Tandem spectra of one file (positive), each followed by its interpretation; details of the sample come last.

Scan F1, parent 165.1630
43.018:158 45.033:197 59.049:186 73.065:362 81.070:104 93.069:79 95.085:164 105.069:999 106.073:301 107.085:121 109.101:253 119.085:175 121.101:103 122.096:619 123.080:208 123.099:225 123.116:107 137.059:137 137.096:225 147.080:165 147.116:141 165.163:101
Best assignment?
Best ion formula, uncertain: C12H21+. Much of the strong signal is not assigned to this ion. RT = 2088 s

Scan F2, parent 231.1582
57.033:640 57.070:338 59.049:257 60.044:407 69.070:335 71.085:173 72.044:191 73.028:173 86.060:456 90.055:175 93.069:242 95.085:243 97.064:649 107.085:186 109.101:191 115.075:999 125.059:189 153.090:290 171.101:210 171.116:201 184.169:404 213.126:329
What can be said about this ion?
Ion C12H23O4+, likely [M+H]+ of C12H22O4; structure open. RT = 2088 s.
Peak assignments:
  171.101 C9H15O3+
  153.090 C9H13O2+
  125.059 C7H9O2+
  115.075 C6H11O2+
  109.101 C8H13+
  107.085 C8H11+
  97.064 C6H9O+
  95.085 C7H11+
  93.069 C7H9+
  73.028 C3H5O2+
  71.085 C5H11+
  69.070 C5H9+
  59.049 C3H7O+
  57.070 C4H9+
  57.033 C3H5O+

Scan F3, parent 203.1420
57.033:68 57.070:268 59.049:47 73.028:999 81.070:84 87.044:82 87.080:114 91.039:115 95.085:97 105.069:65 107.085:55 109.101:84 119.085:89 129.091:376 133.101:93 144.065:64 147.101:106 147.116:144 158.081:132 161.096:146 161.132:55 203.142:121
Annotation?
Ion formula C14H19O+; adduct and structure open. Much of the strong signal is not assigned to this ion. RT = 2089 s

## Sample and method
Organism or sample type: Archangium primigenium
Instrument: Orbitrap Fusion
Method: Orbitrap Fusion
Dataset: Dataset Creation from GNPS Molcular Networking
